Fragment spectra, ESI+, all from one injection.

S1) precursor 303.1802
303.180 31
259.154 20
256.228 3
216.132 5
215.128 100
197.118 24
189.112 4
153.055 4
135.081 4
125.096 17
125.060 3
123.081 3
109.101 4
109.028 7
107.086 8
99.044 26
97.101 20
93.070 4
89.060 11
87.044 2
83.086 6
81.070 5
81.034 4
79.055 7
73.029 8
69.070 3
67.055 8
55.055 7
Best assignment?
Ion C15H27O6+, likely [M+H]+ of C15H26O6; structure open. (p = 0.89). RT 221 s.
Chance of each structure for C15H26O6 [M+H]+: O=C1CCCCCCCC(=O)OCCOCCOCCO1 (in silico) (0.17) | not listed (0.83)
Peak assignments: 55.055: C4H7+ | 67.055: C5H7+ | 73.029: C3H5O2+ | 79.055: C6H7+ | 81.070: C6H9+ | 83.086: C6H11+ | 89.060: C4H9O2+ | 97.101: C7H13+ | 99.044: C5H7O2+ | 107.086: C8H11+ | 109.028: C6H5O2+ | 109.101: C8H13+ | 125.096: C8H13O+ | 135.081: C9H11O+ | 189.112: C9H17O4+ | 197.118: C11H17O3+ | 215.128: C11H19O4+ | 259.154: C13H23O5+ | 303.180: C15H27O6+ (precursor)

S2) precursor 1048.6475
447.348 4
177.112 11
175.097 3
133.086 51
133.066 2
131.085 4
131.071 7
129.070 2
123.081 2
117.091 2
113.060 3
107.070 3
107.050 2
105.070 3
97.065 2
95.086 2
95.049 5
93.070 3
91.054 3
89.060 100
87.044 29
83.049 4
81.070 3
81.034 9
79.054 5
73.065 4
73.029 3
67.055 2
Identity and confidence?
Small ions: 131.071 C6H11O3+, 89.060 C4H9O2+, 87.044 C4H7O2+, 81.034 C5H5O+. Commonly read as 89.060 (polyethylene glycol unit), though other structures fit. No confident formula. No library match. RT 214 s.

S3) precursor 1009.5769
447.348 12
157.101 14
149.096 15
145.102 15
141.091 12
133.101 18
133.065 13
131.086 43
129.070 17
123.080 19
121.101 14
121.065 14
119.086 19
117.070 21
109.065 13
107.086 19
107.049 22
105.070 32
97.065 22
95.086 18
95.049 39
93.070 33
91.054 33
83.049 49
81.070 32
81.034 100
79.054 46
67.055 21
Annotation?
[M+Na]+ of C44H90O23, probably OCCOCCOCCOCCOCCOCCOCCOCCOCCOCCOCCOCCOCCOCCOCCOCCOCCOCCOCCOCCOCCOCCO. Class: Organooxygen compounds. This ion alone may not settle the call. (p = 0.70). RT 212 s.
Peak assignments: 67.055: C5H7+ | 79.054: C6H7+ | 81.034: C5H5O+ | 81.070: C6H9+ | 83.049: C5H7O+ | 91.054: C7H7+ | 93.070: C7H9+ | 95.049: C6H7O+ | 95.086: C7H11+ | 97.065: C6H9O+ | 105.070: C8H9+ | 107.049: C7H7O+ | 107.086: C8H11+ | 109.065: C7H9O+ | 117.070: C9H9+ | 119.086: C9H11+ | 121.065: C8H9O+ | 121.101: C9H13+ | 123.080: C8H11O+ | 129.070: C10H9+ | 131.086: C10H11+ | 133.065: C9H9O+ | 141.091: C8H13O2+ | 145.102: C11H13+ | 149.096: C10H13O+ | 157.101: C12H13+ | 447.348: C28H47O4+

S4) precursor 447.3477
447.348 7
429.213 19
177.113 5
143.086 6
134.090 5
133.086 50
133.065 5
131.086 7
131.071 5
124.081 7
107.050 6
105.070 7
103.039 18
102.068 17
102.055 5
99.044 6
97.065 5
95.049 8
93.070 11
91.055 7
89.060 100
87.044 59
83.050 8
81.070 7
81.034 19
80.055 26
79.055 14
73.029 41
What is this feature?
Small ions: 143.086 C11H11+, 131.086 C10H11+, 131.071 C6H11O3+, 107.050 C7H7O+, 105.070 C8H9+, 103.039 C4H7O3+, 102.055 C4H8NO2+, 99.044 C5H7O2+, 97.065 C6H9O+, 95.049 C6H7O+, 93.070 C7H9+, 91.055 C7H7+, 89.060 C4H9O2+, 87.044 C4H7O2+, 83.050 C5H7O+, 81.070 C6H9+, 81.034 C5H5O+, 79.055 C6H7+, 73.029 C3H5O2+. Commonly read as 89.060 (polyethylene glycol unit), though other structures fit. No confident formula. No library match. RT 224 s.

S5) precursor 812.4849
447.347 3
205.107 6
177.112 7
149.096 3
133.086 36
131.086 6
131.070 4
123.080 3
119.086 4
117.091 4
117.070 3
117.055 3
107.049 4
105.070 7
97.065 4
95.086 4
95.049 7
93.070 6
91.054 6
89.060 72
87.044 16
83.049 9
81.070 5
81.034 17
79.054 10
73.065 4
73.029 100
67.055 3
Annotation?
Ion C35H74NO19+, likely [M+NH4]+ of C35H70O19; structure open. (p = 0.71). RT 213 s.
Chance of each structure for C35H70O19 [M+NH4]+: O=COCCOCCOCCOCCOCCOCCOCCOCCOCCOCCOCCOCCOCCOCCOCCOCCOCCO (in silico) (0.13) | COC(=O)COCCOCCOCCOCCOCCOCCOCCOCCOCCOCCOCCOCCOCCOCCOCCOCCO (0.09) | O=C(O)CCOCCOCCOCCOCCOCCOCCOCCOCCOCCOCCOCCOCCOCCOCCOCCOCCO (0.07) | not listed (0.71)
Peak assignments: 73.029: C3H5O2+ | 79.054: C6H7+ | 81.034: C5H5O+ | 81.070: C6H9+ | 83.049: C5H7O+ | 87.044: C4H7O2+ | 89.060: C4H9O2+ | 91.054: C7H7+ | 93.070: C7H9+ | 95.049: C6H7O+ | 95.086: C7H11+ | 105.070: C8H9+ | 131.086: C10H11+ | 205.107: C9H17O5+

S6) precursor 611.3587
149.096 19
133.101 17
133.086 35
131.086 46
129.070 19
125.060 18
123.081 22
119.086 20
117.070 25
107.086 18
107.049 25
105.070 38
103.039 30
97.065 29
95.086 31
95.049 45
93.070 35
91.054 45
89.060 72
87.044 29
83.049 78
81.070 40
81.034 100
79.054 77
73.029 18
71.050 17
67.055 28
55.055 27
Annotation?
Tentative formulas, best first: C36H51O8+ (100% of fragment height). Top candidate: [M+H]+ of C36H50O8. Assuming C36H51O8+: fragment formulas: 149.096 C10H13O+, 131.086 C10H11+, 129.070 C10H9+, 125.060 C7H9O2+, 123.081 C8H11O+, 119.086 C9H11+, 117.070 C9H9+, 107.086 C8H11+, 107.049 C7H7O+, 105.070 C8H9+, 103.039 C4H7O3+, 97.065 C6H9O+, 95.086 C7H11+, 95.049 C6H7O+, 93.070 C7H9+, 91.054 C7H7+, 87.044 C4H7O2+, 83.049 C5H7O+, 81.070 C6H9+, 81.034 C5H5O+, 79.054 C6H7+, 73.029 C3H5O2+, 71.050 C4H7O+, 67.055 C5H7+, 55.055 C4H7+. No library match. RT 226 s.

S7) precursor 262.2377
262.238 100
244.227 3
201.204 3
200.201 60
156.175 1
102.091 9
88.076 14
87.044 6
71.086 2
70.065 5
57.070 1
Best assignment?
[M+H]+ of C14H31NO3, probably 2-[2-(2-hydroxyethoxy)ethyl-octylamino]ethanol, CCCCCCCCN(CCO)CCOCCO. Class: Organonitrogen compounds. (p = 0.70). RT 214 s.
Chance of each structure for C14H31NO3 [M+H]+: 2-[2-(2-hydroxyethoxy)ethyl-octylamino]ethanol, CCCCCCCCN(CCO)CCOCCO (0.70) | not listed (0.30)
Peak assignments: 70.065: C4H8N+ | 87.044: C4H7O2+ | 88.076: C4H10NO+ | 102.091: C5H12NO+ | 200.201: C12H26NO+ | 244.227: C14H30NO2+ | 262.238: C14H32NO3+ (precursor)

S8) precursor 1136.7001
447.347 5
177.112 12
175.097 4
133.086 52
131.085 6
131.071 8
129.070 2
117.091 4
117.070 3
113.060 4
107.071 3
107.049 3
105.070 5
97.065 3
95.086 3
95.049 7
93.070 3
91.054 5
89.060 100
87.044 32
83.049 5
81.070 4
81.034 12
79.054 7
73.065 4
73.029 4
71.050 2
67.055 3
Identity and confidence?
Ion formula probably C50H106NO26+. (p = 0.56). RT 219 s.
Chance of each structure for C50H102O26 [M+NH4]+: OCCOCCOCCOCCOCCOCCOCCOCCOCCOCCOCCOCCOCCOCCOCCOCCOCCOCCOCCOCCOCCOCCOCCOCCOCCO (0.24) | not listed (0.76)
Peak assignments: 73.065: C4H9O+ | 79.054: C6H7+ | 81.034: C5H5O+ | 83.049: C5H7O+ | 87.044: C4H7O2+ | 89.060: C4H9O2+ | 91.054: C7H7+ | 95.049: C6H7O+ | 105.070: C8H9+ | 131.071: C6H11O3+ | 131.085: C10H11+ | 447.347: C28H47O4+

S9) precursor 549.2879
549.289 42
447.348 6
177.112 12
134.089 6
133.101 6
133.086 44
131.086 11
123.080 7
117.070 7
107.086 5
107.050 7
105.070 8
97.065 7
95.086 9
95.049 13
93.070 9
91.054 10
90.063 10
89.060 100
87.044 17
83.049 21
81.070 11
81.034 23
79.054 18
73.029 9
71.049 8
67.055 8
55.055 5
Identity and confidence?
Tentatively O=C(CCCCCCC(=O)OCCOCCOCCOCCO)OCCOCCOCCOCCO (C24H46O12, [M+Na]+). This ion alone may not settle the call. (p = 0.61). RT 225 s.
Peak assignments: 55.055: C4H7+ | 67.055: C5H7+ | 71.049: C4H7O+ | 73.029: C3H5O2+ | 79.054: C6H7+ | 81.034: C5H5O+ | 81.070: C6H9+ | 83.049: C5H7O+ | 87.044: C4H7O2+ | 89.060: C4H9O2+ | 91.054: C7H7+ | 93.070: C7H9+ | 95.049: C6H7O+ | 95.086: C7H11+ | 97.065: C6H9O+ | 105.070: C8H9+ | 107.050: C7H7O+ | 107.086: C8H11+ | 117.070: C9H9+ | 123.080: C8H11O+ | 131.086: C10H11+ | 549.289: C24H46NaO12+ (precursor)

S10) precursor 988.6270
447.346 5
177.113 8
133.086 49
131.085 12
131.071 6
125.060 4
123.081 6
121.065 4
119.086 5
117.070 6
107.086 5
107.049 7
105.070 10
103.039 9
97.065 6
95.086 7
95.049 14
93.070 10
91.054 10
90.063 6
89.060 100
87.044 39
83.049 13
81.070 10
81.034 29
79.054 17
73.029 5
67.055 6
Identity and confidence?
Small ions: 131.085 C10H11+, 131.071 C6H11O3+, 123.081 C8H11O+, 119.086 C9H11+, 117.070 C9H9+, 107.049 C7H7O+, 105.070 C8H9+, 103.039 C4H7O3+, 97.065 C6H9O+, 95.086 C7H11+, 95.049 C6H7O+, 93.070 C7H9+, 91.054 C7H7+, 89.060 C4H9O2+, 87.044 C4H7O2+, 83.049 C5H7O+, 81.070 C6H9+, 81.034 C5H5O+, 79.054 C6H7+, 67.055 C5H7+. Commonly read as 89.060 (polyethylene glycol unit), though other structures fit. No confident formula. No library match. RT 210 s.

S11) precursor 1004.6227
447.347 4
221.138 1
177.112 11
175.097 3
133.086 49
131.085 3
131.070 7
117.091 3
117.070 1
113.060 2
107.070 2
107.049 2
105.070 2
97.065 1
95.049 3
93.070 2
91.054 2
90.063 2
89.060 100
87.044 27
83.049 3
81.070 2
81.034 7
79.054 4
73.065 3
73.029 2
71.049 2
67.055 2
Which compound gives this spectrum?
[M+NH4]+ of C44H90O23, probably OCCOCCOCCOCCOCCOCCOCCOCCOCCOCCOCCOCCOCCOCCOCCOCCOCCOCCOCCOCCOCCOCCO. Class: Organooxygen compounds. (p = 0.73). RT 212 s.
Chance of each structure for C44H90O23 [M+NH4]+: OCCOCCOCCOCCOCCOCCOCCOCCOCCOCCOCCOCCOCCOCCOCCOCCOCCOCCOCCOCCOCCOCCO (0.73) | not listed (0.27)
Peak assignments: 79.054: C6H7+ | 81.034: C5H5O+ | 87.044: C4H7O2+ | 89.060: C4H9O2+ | 131.070: C6H11O3+ | 447.347: C28H47O4+

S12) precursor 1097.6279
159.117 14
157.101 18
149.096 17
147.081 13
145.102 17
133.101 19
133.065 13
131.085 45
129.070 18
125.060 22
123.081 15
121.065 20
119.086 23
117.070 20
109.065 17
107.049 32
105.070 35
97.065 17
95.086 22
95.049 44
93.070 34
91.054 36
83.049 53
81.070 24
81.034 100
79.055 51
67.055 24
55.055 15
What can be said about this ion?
Small ions: 159.117 C12H15+, 157.101 C12H13+, 149.096 C10H13O+, 145.102 C11H13+, 131.085 C10H11+, 129.070 C10H9+, 125.060 C7H9O2+, 123.081 C8H11O+, 121.065 C8H9O+, 119.086 C9H11+, 117.070 C9H9+, 109.065 C7H9O+, 107.049 C7H7O+, 105.070 C8H9+, 97.065 C6H9O+, 95.086 C7H11+, 95.049 C6H7O+, 93.070 C7H9+, 91.054 C7H7+, 83.049 C5H7O+, 81.070 C6H9+, 81.034 C5H5O+, 79.055 C6H7+, 67.055 C5H7+, 55.055 C4H7+. Commonly read as 91.054 (benzyl or tropylium), though other structures fit. No confident formula. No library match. RT 218 s.

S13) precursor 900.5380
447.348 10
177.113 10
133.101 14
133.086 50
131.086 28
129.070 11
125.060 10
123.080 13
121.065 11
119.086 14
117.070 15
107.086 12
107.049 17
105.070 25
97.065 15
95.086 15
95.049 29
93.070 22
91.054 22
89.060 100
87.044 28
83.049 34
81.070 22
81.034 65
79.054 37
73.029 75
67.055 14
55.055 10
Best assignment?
Small ions: 131.086 C10H11+, 129.070 C10H9+, 125.060 C7H9O2+, 123.080 C8H11O+, 121.065 C8H9O+, 119.086 C9H11+, 117.070 C9H9+, 107.086 C8H11+, 107.049 C7H7O+, 105.070 C8H9+, 97.065 C6H9O+, 95.086 C7H11+, 95.049 C6H7O+, 93.070 C7H9+, 91.054 C7H7+, 89.060 C4H9O2+, 87.044 C4H7O2+, 83.049 C5H7O+, 81.070 C6H9+, 81.034 C5H5O+, 79.054 C6H7+, 73.029 C3H5O2+, 67.055 C5H7+, 55.055 C4H7+. Commonly read as 91.054 (benzyl or tropylium), 89.060 (polyethylene glycol unit), though other structures fit. No confident formula. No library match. RT 220 s.

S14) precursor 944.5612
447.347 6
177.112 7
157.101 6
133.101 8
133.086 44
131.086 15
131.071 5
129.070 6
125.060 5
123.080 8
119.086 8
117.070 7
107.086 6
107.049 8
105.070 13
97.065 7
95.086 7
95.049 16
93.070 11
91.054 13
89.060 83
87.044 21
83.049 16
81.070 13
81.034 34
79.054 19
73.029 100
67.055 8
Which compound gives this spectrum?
Small ions: 157.101 C12H13+, 131.086 C10H11+, 131.071 C6H11O3+, 129.070 C10H9+, 125.060 C7H9O2+, 123.080 C8H11O+, 119.086 C9H11+, 117.070 C9H9+, 107.086 C8H11+, 107.049 C7H7O+, 105.070 C8H9+, 97.065 C6H9O+, 95.086 C7H11+, 95.049 C6H7O+, 93.070 C7H9+, 91.054 C7H7+, 89.060 C4H9O2+, 87.044 C4H7O2+, 83.049 C5H7O+, 81.070 C6H9+, 81.034 C5H5O+, 79.054 C6H7+, 73.029 C3H5O2+, 67.055 C5H7+. Commonly read as 89.060 (polyethylene glycol unit), though other structures fit. No confident formula. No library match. RT 222 s.

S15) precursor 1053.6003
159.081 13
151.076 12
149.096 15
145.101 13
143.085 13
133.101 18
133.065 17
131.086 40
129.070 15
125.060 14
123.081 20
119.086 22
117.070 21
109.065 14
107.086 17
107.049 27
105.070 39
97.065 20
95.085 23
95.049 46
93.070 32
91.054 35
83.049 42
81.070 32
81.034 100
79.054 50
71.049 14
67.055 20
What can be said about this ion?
Tentatively O=C(CCCCCCC(=O)OCCOCCOCCOCCO)OCCOCCOCCOCCO (C24H46O12, [2M+H]+). This ion alone may not settle the call. (p = 0.55). RT 215 s.
Peak assignments: 67.055: C5H7+ | 71.049: C4H7O+ | 79.054: C6H7+ | 81.034: C5H5O+ | 81.070: C6H9+ | 83.049: C5H7O+ | 91.054: C7H7+ | 93.070: C7H9+ | 95.049: C6H7O+ | 95.085: C7H11+ | 97.065: C6H9O+ | 105.070: C8H9+ | 107.049: C7H7O+ | 107.086: C8H11+ | 109.065: C7H9O+ | 117.070: C9H9+ | 119.086: C9H11+ | 123.081: C8H11O+ | 125.060: C7H9O2+ | 129.070: C10H9+ | 131.086: C10H11+ | 133.065: C9H9O+ | 143.085: C11H11+ | 145.101: C11H13+ | 149.096: C10H13O+ | 151.076: C9H11O2+ | 159.081: C11H11O+

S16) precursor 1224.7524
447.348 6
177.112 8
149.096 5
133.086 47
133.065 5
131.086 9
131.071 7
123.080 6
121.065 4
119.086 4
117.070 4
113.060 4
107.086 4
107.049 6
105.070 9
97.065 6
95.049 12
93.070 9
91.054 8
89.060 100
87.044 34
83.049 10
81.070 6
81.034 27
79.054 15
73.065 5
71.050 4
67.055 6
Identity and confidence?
Small ions: 131.086 C10H11+, 131.071 C6H11O3+, 123.080 C8H11O+, 107.049 C7H7O+, 105.070 C8H9+, 97.065 C6H9O+, 95.049 C6H7O+, 93.070 C7H9+, 91.054 C7H7+, 89.060 C4H9O2+, 87.044 C4H7O2+, 83.049 C5H7O+, 81.070 C6H9+, 81.034 C5H5O+, 79.054 C6H7+, 67.055 C5H7+. Commonly read as 89.060 (polyethylene glycol unit), though other structures fit. No confident formula. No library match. RT 224 s.

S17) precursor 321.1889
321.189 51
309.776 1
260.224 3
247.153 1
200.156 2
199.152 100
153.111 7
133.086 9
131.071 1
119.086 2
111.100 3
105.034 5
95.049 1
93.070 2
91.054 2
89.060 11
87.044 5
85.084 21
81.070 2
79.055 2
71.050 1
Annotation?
Small ions: 89.060 C4H9O2+, 87.044 C4H7O2+. No confident formula. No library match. RT 211 s.

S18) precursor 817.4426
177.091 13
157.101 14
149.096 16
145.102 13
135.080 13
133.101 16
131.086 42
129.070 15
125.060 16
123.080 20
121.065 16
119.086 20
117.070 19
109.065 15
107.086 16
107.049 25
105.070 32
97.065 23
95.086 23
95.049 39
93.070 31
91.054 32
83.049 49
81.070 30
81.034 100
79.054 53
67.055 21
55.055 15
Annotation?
Ion formula probably C35H70NaO19+. This ion alone may not settle the call. (p = 0.69). RT 214 s.
Peak assignments: 55.055: C4H7+ | 67.055: C5H7+ | 79.054: C6H7+ | 81.034: C5H5O+ | 81.070: C6H9+ | 83.049: C5H7O+ | 91.054: C7H7+ | 93.070: C7H9+ | 95.049: C6H7O+ | 95.086: C7H11+ | 97.065: C6H9O+ | 105.070: C8H9+ | 107.049: C7H7O+ | 107.086: C8H11+ | 109.065: C7H9O+ | 117.070: C9H9+ | 119.086: C9H11+ | 121.065: C8H9O+ | 123.080: C8H11O+ | 125.060: C7H9O2+ | 129.070: C10H9+ | 131.086: C10H11+ | 135.080: C9H11O+ | 145.102: C11H13+ | 149.096: C10H13O+ | 157.101: C12H13+ | 177.091: C11H13O2+

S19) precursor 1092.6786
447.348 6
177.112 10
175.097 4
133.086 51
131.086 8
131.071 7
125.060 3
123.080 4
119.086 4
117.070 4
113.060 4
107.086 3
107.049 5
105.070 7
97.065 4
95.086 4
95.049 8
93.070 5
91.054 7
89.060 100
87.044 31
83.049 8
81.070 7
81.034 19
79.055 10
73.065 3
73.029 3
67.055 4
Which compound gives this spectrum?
Small ions: 131.086 C10H11+, 131.071 C6H11O3+, 105.070 C8H9+, 95.049 C6H7O+, 93.070 C7H9+, 91.054 C7H7+, 89.060 C4H9O2+, 87.044 C4H7O2+, 83.049 C5H7O+, 81.070 C6H9+, 81.034 C5H5O+, 79.055 C6H7+. Commonly read as 89.060 (polyethylene glycol unit), though other structures fit. No confident formula. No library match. RT 217 s.

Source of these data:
Mass spectrometer: Q Exactive
Sample: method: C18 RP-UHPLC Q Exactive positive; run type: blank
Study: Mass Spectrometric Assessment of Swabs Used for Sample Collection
